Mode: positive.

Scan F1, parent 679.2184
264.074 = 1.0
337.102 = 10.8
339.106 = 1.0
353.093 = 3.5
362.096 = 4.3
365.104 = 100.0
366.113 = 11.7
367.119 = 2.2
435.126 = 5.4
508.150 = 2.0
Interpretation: Candidate ion formulas, none certain: C27H39N2O18+ (100% of fragment height). Assuming C27H39N2O18+: main product ions: 366.113 C24H16NO3+, 365.104 C9H21N2O13+. Elutes at 32 s.

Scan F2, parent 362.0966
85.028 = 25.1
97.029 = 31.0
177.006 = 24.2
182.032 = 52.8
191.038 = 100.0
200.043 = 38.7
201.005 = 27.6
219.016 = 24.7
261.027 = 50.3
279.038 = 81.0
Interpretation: Mass differences fit C6H10O5 to 200.043, C6H12O6 to 182.032. Fragments with one fitting formula: 97.029 C5H5O2+, 85.028 C4H5O2+. Elutes at 22 s.

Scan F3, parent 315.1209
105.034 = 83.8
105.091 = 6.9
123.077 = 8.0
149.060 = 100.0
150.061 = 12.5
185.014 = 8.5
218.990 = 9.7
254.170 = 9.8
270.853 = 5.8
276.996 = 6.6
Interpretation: Tentatively Diethylene glycol dibenzoate, O=C(OCCOCCOC(=O)c1ccccc1)c1ccccc1 (C18H18O5, [M+H]+). This scan alone may not settle the call. Elutes at 41 s.
Assigned peaks: m/z 149.060 C9H9O2+ (C9H10O3 lost); m/z 105.034 C7H5O+
Ranked candidates for C18H18O5 [M+H]+: Diethylene glycol dibenzoate, O=C(OCCOCCOC(=O)c1ccccc1)c1ccccc1 0.66; none of these 0.34

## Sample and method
Source: Homo sapiens
MS platform: maXis
Method: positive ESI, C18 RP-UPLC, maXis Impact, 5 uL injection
Extract: methanol-water (4:1)
Clinical group: healthy
Material: breast milk
Repository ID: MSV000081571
